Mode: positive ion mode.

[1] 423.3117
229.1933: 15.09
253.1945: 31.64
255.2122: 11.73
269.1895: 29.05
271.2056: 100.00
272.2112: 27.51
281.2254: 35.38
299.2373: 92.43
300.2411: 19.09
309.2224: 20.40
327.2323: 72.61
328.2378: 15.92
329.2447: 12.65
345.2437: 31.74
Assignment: Formula candidates: C25H43O5+ 0.10. Elutes at 325 s.

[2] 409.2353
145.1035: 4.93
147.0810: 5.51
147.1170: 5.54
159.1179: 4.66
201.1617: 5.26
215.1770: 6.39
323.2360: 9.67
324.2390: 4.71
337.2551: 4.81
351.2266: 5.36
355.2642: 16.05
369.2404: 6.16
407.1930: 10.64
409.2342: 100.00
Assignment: Ion formula C24H34NaO4+; adduct and structure open. Elutes at 317 s.
Possible structures for C24H34O4 [M+Na]+ (probability): Bufalin, CC12CCC(O)CC1CCC1C2CCC2(C)C(c3ccc(=O)oc3)CCC12O (35%); something else (65%)
Peak formulas, by exact mass: 409.2342 = C24H34NaO4+ precursor; 323.2360 = C21H32NaO+ (C3H2O3 lost); 159.1179 = C12H15+; 147.1170 = C11H15+; 147.0810 = C10H11O+

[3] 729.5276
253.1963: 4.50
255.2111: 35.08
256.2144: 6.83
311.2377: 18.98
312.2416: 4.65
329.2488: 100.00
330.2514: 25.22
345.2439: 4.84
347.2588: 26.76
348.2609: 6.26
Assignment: Best ion formula, uncertain: C44H73O8+. Elutes at 327 s.
Possible structures for C22H36O4 [2M+H]+ (probability): Bis-nor-chenodeoxycholic-acid, CC(C(=O)O)C1CCC2C3C(O)CC4CC(O)CCC4(C)C3CCC12C (15%); Dinordeoxycholic acid, CC(C(=O)O)C1CCC2C3CCC4CC(O)CCC4(C)C3CC(O)C12C (10%); CC1CC2C(C(O)CC3CC(O)CCC32C)C2CCC(C(C)C(=O)O)C12 (4%); something else (71%)
Peak formulas, by exact mass: 347.2588 = C22H35O3+; 345.2439 = C22H33O3+; 329.2488 = C22H33O2+; 311.2377 = C22H31O+; 255.2111 = C19H27+; 253.1963 = C19H25+

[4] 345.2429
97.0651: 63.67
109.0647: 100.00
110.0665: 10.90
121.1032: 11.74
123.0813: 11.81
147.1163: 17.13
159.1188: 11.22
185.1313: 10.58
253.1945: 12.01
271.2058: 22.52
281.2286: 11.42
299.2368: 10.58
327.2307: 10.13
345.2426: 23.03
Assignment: Losses from the precursor: CH2O2 to 299.2368. Formula candidates: C22H33O3+ 0.95. Assuming C22H33O3+: main product ions: 299.2368 C21H31O+, 271.2058 C19H27O+, 253.1945 C19H25+, 147.1163 C11H15+, 123.0813 C8H11O+, 109.0647 C7H9O+, 97.0651 C6H9O+. Elutes at 354 s.

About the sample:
Sample origin: Acinonyx jubatus
Instrument: maXis
Treatment: diet transition phase 2
Extract: 50% methanol
Material: feces
Method: C18 UHPLC, maXis Q-TOF, positive mode
Data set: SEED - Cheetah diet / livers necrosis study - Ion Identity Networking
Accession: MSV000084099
